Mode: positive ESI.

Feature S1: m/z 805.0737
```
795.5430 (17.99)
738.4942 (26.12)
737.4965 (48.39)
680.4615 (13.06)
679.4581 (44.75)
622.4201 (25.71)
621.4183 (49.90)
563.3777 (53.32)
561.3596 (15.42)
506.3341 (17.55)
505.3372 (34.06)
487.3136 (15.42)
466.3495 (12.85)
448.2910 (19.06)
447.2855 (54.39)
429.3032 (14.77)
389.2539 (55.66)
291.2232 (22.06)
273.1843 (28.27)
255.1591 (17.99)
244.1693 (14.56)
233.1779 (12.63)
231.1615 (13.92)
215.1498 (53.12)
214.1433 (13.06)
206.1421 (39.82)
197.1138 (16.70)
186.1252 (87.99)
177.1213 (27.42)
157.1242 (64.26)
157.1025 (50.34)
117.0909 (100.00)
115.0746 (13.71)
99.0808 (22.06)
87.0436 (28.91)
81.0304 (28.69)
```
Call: Small ions: 99.0808 C6H11O+, 87.0436 C4H7O2+. tR 8.6 min.

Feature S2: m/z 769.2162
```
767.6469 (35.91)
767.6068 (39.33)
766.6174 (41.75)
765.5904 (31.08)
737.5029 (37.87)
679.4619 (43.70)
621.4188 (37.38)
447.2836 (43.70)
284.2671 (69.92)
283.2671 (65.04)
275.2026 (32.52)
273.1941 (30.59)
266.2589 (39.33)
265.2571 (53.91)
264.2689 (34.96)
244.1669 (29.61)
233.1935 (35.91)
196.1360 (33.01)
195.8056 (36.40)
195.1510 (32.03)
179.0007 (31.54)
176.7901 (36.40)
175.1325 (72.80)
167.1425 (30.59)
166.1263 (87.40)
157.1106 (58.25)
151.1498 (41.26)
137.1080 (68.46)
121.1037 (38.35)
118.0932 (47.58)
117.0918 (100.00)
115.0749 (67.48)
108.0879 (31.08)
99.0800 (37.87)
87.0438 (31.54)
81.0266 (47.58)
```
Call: Small ions: 137.1080 C8H13N2+, 117.0918 C6H13O2+, 87.0438 C4H7O2+. tR 9.9 min.

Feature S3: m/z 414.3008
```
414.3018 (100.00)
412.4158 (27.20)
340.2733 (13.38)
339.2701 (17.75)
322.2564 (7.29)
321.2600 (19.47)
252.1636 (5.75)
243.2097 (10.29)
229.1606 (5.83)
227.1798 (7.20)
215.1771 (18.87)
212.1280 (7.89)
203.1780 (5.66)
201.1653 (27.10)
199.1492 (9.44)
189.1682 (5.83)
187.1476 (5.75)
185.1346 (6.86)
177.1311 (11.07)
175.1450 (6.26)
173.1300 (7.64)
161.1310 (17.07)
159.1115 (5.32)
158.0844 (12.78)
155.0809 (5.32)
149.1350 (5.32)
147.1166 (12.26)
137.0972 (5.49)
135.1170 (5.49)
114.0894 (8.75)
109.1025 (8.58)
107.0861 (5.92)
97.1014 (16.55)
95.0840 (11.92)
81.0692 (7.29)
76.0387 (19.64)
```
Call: Best ion formula, uncertain: C26H40NO3+. This scan alone may not settle the call. tR 9.4 min.

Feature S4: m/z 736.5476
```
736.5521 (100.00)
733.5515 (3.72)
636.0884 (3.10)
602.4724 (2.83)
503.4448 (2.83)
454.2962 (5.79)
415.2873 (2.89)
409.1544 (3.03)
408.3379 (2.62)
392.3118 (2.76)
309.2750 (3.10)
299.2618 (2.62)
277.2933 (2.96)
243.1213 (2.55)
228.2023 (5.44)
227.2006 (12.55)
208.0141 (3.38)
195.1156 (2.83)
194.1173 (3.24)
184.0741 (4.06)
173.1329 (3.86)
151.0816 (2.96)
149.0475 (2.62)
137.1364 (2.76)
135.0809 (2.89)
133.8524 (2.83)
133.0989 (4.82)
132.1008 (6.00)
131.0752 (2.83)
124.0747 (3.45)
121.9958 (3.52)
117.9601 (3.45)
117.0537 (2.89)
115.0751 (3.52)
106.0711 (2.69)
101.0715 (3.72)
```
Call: Small ions: 173.1329 C13H17+, 135.0809 C9H11O+, 101.0715 C4H9N2O+. tR 9.4 min.

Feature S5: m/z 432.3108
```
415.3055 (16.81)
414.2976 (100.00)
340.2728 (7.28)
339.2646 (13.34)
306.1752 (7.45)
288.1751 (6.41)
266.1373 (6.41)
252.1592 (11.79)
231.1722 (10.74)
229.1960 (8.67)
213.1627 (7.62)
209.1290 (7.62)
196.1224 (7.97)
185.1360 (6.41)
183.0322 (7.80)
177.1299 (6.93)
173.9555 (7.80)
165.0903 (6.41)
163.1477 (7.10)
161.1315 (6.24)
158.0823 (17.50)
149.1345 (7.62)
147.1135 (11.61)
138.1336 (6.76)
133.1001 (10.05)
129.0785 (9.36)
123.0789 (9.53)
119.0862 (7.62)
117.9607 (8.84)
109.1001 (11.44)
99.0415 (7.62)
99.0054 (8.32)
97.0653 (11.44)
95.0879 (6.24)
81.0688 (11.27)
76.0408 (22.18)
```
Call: Ion formula C26H42NO4+; adduct and structure open. tR 9.4 min.

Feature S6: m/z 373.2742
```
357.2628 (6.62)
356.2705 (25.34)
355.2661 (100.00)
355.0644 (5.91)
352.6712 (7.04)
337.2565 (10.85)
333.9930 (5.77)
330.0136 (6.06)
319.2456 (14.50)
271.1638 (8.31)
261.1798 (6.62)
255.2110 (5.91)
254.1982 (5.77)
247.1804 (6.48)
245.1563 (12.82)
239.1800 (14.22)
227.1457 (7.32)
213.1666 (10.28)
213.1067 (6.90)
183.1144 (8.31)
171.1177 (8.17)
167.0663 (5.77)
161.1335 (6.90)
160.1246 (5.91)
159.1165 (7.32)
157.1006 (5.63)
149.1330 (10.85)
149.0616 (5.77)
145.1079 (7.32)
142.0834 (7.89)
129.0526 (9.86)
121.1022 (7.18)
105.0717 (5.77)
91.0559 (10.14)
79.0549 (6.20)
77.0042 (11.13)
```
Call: Ion formula C24H37O3+; adduct and structure open. Possibly formed in the source. tR 8.8 min.

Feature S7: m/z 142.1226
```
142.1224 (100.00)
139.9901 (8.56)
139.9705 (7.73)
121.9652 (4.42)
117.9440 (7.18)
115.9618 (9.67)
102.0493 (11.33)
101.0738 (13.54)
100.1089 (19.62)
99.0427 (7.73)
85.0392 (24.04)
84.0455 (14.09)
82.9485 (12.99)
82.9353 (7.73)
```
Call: Best ion formula, uncertain: C8H16NO+. This scan alone may not settle the call. tR 10.0 min.

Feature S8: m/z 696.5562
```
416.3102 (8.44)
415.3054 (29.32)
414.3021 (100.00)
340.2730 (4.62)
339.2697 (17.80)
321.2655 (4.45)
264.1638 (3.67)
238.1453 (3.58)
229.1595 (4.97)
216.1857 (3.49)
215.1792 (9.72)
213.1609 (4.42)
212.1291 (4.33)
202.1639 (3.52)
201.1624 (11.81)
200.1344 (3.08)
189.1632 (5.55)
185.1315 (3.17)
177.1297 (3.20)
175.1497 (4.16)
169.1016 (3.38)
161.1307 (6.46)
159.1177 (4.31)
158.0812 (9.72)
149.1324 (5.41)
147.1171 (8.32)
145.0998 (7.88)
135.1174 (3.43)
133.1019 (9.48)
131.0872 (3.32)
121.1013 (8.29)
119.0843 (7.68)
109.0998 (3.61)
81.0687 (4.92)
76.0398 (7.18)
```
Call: Best ion formula, uncertain: C44H74NO5+. tR 9.4 min.
Annotated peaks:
- 414.3021 C26H40NO3+
- 339.2697 C24H35O+
- 321.2655 C17H37O5+
- 229.1595 C16H21O+
- 215.1792 C16H23+
- 212.1291 C11H18NO3+
- 189.1632 C14H21+
- 159.1177 C12H15+
- 158.0812 C7H12NO3+
- 149.1324 C11H17+
- 147.1171 C11H15+
- 133.1019 C10H13+
- 121.1013 C9H13+
- 76.0398 C2H6NO2+

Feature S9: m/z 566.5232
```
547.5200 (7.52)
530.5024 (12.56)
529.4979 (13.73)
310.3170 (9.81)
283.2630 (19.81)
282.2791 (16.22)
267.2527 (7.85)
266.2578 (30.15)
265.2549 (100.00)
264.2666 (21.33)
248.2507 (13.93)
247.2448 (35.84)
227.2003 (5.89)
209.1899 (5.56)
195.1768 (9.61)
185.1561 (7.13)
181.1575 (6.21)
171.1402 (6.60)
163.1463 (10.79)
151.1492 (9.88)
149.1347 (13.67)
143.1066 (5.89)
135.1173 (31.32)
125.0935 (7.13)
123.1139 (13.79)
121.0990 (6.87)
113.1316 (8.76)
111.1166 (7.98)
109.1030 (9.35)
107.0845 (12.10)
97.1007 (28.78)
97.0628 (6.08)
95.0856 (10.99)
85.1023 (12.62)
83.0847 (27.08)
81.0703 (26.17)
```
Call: Ion formula C36H69O4+; adduct and structure open. The selected precursor is its M+1 isotope peak. tR 9.8 min.

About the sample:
Organism or sample type: Homo sapiens
Mass spectrometer: maXis
Sample: cesarean delivery: No; material: stool; clinical group: rotavirus vaccine responder; treatment: antibiotic use: <1 week; extract: 90% ethanol
Project: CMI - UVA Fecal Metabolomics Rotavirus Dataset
